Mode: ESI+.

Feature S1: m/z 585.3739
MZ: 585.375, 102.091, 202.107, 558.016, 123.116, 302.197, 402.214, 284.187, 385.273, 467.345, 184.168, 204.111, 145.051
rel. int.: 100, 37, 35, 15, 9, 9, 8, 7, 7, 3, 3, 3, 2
ion: C30H53N2O9+ (precursor), C5H12NO+, C9H16NO4+, -, C9H15+, C15H28NO5+, C19H32NO8+, C15H26NO4+, -, -, -, -, -
Assignment: Ion C30H53N2O9+, likely [M+H]+ of C30H52N2O9; structure open. Retention 158 s.

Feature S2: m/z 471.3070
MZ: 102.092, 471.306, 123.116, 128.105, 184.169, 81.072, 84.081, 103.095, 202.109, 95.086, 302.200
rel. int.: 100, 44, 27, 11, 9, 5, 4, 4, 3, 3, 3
ion: C5H12NO+, C24H43N2O7+ (precursor), C9H15+, C7H14NO+, C11H22NO+, -, C5H10N+, -, -, -, -
Assignment: Ion C24H43N2O7+, likely [M+H]+ of C24H42N2O7; structure open. Retention 280 s.

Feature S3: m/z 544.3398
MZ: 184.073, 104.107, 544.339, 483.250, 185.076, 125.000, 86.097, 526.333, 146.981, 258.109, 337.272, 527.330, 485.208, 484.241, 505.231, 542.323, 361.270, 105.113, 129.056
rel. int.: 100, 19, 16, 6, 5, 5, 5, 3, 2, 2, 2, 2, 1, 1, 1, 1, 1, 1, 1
ion: C5H15NO4P+, C5H14NO+, C28H51NO7P+ (precursor), -, -, C2H6O4P+, C5H12N+, -, -, -, -, -, -, -, -, -, -, -, -
Assignment: Probably LPC 20:4, C28H50NO7P, as [M+H]+. Retention 376 s.

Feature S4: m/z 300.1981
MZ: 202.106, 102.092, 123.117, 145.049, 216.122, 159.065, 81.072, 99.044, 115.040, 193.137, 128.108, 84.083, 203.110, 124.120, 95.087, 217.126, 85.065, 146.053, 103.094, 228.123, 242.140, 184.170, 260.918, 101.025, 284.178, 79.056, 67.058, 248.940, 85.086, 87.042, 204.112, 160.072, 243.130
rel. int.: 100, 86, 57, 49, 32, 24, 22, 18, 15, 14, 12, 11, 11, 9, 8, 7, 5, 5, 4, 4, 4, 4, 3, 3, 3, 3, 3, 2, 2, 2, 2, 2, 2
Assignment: Reads as magnesium adduct ion (MgC12H31NO4Na+). Retention 178 s.

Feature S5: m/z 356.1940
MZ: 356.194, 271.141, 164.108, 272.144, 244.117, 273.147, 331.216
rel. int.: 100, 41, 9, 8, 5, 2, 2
ion: C18H27N3NaO3+ (precursor), C14H20N2NaO2+ (C4H7NO lost), C10H14NO+, -, -, -, -
Assignment: Ion C18H27N3NaO3+, likely [M+Na]+ of C18H27N3O3; structure open. Another ion of the same compound would help confirm this. Retention 179 s.

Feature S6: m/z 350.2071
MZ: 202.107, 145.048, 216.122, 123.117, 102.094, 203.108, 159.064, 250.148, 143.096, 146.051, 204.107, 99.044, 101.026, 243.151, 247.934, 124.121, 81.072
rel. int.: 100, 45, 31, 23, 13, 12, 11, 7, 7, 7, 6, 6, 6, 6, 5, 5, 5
ion: C9H16NO4+, C6H9O4+, C10H18NO4+, C9H15+, -, -, C7H11O4+, -, -, -, -, C5H7O2+, -, -, -, -, -
Assignment: Ion C18H28N3O4+, likely [M+H]+ of C18H27N3O4; structure open. A better scan would help confirm this. Retention 192 s.
Structure candidates for C18H27N3O4 [M+H]+, most likely first: 0.06 Leu-Ala-Phe, CC(C)CC(N)C(=O)NC(C)C(=O)NC(Cc1ccccc1)C(=O)O; 0.06 Phe-Ala-Ile, CCC(C)C(NC(=O)C(C)NC(=O)C(N)Cc1ccccc1)C(=O)O; 0.04 Phe-Ile-Ala, CCC(C)C(NC(=O)C(N)Cc1ccccc1)C(=O)NC(C)C(=O)O; 0.04 Ala-Phe-Leu, CC(C)CC(NC(=O)C(Cc1ccccc1)NC(=O)C(C)N)C(=O)O; 0.04 Phe-Leu-Ala, CC(C)CC(NC(=O)C(N)Cc1ccccc1)C(=O)NC(C)C(=O)O; 0.76 none of these

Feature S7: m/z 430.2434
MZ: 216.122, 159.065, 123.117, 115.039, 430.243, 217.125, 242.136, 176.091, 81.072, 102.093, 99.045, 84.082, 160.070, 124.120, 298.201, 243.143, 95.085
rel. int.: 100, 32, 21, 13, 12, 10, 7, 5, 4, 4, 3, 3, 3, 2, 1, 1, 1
ion: C10H18NO4+, C7H11O4+ (piece *CCOC(=O)CCC(=O)OC), C9H15+, C5H7O3+ (piece *C(=O)CCC(=O)OC), C21H36NO8+ (precursor), -, -, C7H14NO4+, -, -, -, -, -, -, -, -, -
Assignment: Likely COC(=O)CCC(=O)OCCN1C(C)(C)CC(OC(=O)CCC(=O)OC)CC1(C)C (C21H35NO8, [M+H]+). Retention 203 s.
Structure candidates for C21H35NO8 [M+H]+, most likely first: 0.78 COC(=O)CCC(=O)OCCN1C(C)(C)CC(OC(=O)CCC(=O)OC)CC1(C)C; 0.22 none of these

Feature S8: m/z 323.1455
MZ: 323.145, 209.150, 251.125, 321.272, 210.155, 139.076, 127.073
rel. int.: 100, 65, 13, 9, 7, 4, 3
ion: C15H24NaO6+ (precursor), C11H22NaO2+, C12H20NaO4+ (C3H4O2 lost), -, -, C8H11O2+, C5H12NaO2+
Assignment: Best ion formula, uncertain: C15H24NaO6+. A better scan would help confirm this. Retention 326 s.

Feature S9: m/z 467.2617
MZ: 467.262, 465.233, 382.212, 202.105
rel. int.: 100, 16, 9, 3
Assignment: Best ion formula, uncertain: C24H36N4NaO4+. A better scan would help confirm this. Retention 201 s.

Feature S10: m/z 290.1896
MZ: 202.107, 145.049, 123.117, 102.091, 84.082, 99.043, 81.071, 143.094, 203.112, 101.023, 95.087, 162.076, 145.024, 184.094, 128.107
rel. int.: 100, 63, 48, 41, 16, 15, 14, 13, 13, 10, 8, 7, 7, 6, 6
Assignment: By mass alone: 123.117 C9H15+, 95.087 C7H11+, 84.082 C5H10N+. Often a marker: 84.082 (lysine or pipecolate immonium); isomers are possible. No formula scored well. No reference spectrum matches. Retention 172 s.

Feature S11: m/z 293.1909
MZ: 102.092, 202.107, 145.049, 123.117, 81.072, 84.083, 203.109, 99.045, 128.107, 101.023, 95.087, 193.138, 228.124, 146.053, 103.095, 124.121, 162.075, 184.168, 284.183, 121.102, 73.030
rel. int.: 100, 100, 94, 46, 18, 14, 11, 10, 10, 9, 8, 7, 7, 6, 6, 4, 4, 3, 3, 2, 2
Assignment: By mass alone: 128.107 C7H14NO+, 123.117 C9H15+. No formula scored well. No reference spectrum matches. Retention 157 s.

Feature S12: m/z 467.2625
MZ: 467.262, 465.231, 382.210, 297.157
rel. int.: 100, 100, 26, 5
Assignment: Best ion formula, uncertain: C24H36N4NaO4+. A better scan would help confirm this. Retention 199 s.

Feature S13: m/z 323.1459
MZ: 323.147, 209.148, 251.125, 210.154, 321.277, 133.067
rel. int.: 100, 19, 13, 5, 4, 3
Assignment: Best ion formula, uncertain: C15H24NaO6+. A better scan would help confirm this. Retention 327 s.

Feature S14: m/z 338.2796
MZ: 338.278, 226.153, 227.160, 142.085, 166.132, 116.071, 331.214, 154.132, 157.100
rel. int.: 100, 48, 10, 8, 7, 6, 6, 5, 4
ion: C19H36N3O2+ (precursor), C11H20N3O2+, -, C7H12NO2+, -, C5H10NO2+, -, C8H16N3+, C12H13+
Assignment: Best ion formula, uncertain: C19H36N3O2+. Retention 298 s.

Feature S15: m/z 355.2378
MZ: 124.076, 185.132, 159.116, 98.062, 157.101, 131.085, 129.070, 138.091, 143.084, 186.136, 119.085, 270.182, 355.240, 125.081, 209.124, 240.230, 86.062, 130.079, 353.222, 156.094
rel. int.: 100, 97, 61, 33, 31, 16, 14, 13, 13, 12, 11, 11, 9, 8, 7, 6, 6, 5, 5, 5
ion: C7H10NO+, C14H17+, C12H15+, -, C12H13+, C10H11+, C10H9+, C8H12NO+, C11H11+, -, C9H11+, -, C22H31N2O2+ (precursor), -, -, -, -, -, -, -
Assignment: Best ion formula, uncertain: C22H31N2O2+. Retention 305 s.

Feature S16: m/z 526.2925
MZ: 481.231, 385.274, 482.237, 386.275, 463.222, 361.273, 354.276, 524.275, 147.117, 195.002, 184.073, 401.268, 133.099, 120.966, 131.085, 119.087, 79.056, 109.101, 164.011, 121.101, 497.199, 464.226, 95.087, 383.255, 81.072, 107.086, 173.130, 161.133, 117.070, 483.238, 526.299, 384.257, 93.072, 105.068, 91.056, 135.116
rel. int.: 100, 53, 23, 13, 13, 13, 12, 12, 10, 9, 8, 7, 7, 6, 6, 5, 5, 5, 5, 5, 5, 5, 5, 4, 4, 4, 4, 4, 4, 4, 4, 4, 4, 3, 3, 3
ion: C25H38O7P+ (C2H7N lost), C25H37O3+, -, -, C25H36O6P+ (C2H9NO lost), C23H37O3+, -, -, C11H15+, -, C5H15NO4P+, -, -, -, C10H11+, -, -, C8H13+, C4H7NO4P+, C9H13+, -, -, C7H11+, -, -, C8H11+, -, -, -, -, -, -, -, -, -, -
Assignment: The ion is C27H45NO7P+. Likely class: Glycerophospholipids. A better scan would help confirm this. Retention 374 s.

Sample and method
Sample origin: Mus musculus
Mass spectrometer: impact
Preparation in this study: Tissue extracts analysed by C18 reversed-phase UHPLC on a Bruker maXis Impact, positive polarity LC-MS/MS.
Treatment: GBS colonization
Material: uterus
Method: C18 RP-UHPLC positive maXis Impact
